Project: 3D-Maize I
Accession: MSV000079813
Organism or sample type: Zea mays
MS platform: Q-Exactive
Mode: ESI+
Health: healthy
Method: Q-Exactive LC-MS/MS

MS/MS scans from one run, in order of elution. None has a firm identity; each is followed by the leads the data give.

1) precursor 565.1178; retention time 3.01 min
[81.035,2%] / [85.029,10%] <C4H5O2+> / [97.030,3%] / [109.030,6%] / [127.039,9%] <C6H7O3+> / [137.062,11%] / [159.030,2%] / [161.062,6%] / [163.041,6%] / [177.056,3%] / [207.067,2%] / [251.110,2%] / [279.105,3%] / [291.102,11%] <C19H15O3+> / [302.046,2%] / [311.130,5%] / [317.065,100%] <C16H13O7+> / [318.069,18%] / [323.132,3%] / [331.087,6%] / [405.121,3%] / [499.095,6%].
Call: Tentatively COc1c(-c2ccc(O)c(O)c2)oc2cc(OC3OC(COC(=O)CC(=O)O)C(O)C(O)C3O)cc(O)c2c1=O or a related isomer (C25H24O15, [M+H]+). Likely class: Flavonoids.

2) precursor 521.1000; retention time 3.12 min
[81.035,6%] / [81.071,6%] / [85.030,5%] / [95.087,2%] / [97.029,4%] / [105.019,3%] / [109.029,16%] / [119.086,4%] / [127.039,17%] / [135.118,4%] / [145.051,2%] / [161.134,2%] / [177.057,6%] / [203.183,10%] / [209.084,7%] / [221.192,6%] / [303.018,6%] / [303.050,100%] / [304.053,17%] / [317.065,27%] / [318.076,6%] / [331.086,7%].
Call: Small ions: 127.039 C6H7O3+, 109.029 C6H5O2+. Formula: undetermined. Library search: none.

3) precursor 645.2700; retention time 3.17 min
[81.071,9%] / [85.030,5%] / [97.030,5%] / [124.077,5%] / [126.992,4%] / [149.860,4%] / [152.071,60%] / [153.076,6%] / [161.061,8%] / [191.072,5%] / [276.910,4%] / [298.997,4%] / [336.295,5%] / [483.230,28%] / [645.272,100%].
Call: Best ion formula, uncertain: C28H46NaO15+. A better scan would help confirm this.

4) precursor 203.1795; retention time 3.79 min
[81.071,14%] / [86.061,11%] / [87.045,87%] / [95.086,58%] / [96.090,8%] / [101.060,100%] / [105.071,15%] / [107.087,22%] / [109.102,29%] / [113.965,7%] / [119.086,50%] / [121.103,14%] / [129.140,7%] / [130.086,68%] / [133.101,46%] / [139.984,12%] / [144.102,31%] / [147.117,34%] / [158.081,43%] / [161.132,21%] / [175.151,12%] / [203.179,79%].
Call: Ion formula C15H23+; adduct and structure open. Some main peaks are unassigned, so the spectrum may be mixed.

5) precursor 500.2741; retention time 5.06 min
[79.055,6%] <C6H7+> / [81.071,31%] / [85.030,8%] / [86.097,7%] <C5H12N+> / [93.071,7%] / [95.087,23%] / [97.029,4%] <C5H5O2+> / [109.102,8%] <C8H13+> / [119.087,5%] / [120.966,87%] / [123.118,6%] <C9H15+> / [135.118,7%] / [145.999,5%] <C2H6NNaO3P+> / [164.011,76%] / [195.004,7%] / [337.273,76%] / [338.283,24%] / [359.260,14%] / [439.228,7%] / [457.232,100%] <C21H39NaO7P+> / [458.238,33%] / [500.276,36%] <C23H44NNaO7P+ precursor>.
Call: Likely the lipid LPE 18:2 (C23H44NO7P, [M+Na]+). A better scan would help confirm this.

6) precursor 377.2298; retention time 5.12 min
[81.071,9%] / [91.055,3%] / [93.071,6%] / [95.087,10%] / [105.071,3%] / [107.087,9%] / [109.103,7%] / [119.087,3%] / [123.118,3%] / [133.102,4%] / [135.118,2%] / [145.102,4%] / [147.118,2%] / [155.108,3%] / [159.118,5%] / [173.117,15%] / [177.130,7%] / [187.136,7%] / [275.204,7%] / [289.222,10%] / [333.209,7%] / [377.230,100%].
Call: Ion formula C20H34NaO5+; adduct and structure open. This ion alone may not settle the call.

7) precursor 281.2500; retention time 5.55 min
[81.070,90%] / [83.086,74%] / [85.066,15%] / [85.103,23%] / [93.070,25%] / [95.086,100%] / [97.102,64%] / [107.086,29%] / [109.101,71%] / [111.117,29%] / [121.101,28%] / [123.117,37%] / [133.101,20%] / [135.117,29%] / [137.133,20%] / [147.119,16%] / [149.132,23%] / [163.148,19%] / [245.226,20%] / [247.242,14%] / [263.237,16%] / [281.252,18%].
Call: Small ions: 93.070 C7H9+, 83.086 C6H11+, 81.070 C6H9+. Formula: undetermined. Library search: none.

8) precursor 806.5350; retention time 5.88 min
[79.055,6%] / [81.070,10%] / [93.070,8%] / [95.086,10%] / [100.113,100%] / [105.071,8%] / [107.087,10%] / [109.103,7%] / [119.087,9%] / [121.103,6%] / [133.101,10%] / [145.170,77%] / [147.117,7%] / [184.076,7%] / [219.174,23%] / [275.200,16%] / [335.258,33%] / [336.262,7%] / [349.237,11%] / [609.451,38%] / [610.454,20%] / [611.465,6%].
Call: Small ions: 147.117 C11H15+, 145.170 C8H21N2+, 133.101 C10H13+, 100.113 C6H14N+, 95.086 C7H11+, 93.070 C7H9+, 81.070 C6H9+, 79.055 C6H7+. Formula: undetermined. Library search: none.

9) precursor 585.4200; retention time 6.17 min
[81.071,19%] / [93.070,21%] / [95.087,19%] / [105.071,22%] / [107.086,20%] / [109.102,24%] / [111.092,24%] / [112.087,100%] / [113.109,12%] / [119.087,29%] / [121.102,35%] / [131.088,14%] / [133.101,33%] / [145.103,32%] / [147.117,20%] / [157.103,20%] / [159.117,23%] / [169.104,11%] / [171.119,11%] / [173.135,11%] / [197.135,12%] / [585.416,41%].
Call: Small ions: 159.117 C12H15+, 147.117 C11H15+, 133.101 C10H13+, 121.102 C9H13+, 112.087 C5H10N3+, 111.092 C6H11N2+, 109.102 C8H13+, 107.086 C8H11+, 93.070 C7H9+. Formula: undetermined. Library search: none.

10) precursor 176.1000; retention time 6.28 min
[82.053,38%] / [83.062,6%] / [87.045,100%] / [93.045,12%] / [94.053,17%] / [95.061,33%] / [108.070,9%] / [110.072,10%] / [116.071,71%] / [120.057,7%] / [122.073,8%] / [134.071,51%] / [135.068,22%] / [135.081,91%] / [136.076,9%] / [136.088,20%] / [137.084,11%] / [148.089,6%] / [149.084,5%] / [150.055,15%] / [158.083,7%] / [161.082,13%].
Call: Formula: undetermined. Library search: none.

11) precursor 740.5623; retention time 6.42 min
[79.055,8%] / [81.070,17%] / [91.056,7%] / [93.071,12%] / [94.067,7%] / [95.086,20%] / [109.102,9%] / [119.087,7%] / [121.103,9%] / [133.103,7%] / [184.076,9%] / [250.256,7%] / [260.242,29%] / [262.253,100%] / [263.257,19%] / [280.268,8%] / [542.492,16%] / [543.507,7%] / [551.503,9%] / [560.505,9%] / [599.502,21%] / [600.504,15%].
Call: Small ions: 109.102 C8H13+, 95.086 C7H11+, 81.070 C6H9+, 79.055 C6H7+. Formula: undetermined. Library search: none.

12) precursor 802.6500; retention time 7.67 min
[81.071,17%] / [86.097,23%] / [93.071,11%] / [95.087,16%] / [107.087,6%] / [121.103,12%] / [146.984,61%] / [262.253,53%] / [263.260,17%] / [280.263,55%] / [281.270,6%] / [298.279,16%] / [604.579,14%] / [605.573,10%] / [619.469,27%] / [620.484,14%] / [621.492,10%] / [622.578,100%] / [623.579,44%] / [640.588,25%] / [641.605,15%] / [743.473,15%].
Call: Small ions: 86.097 C5H12N+. Formula: undetermined. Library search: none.
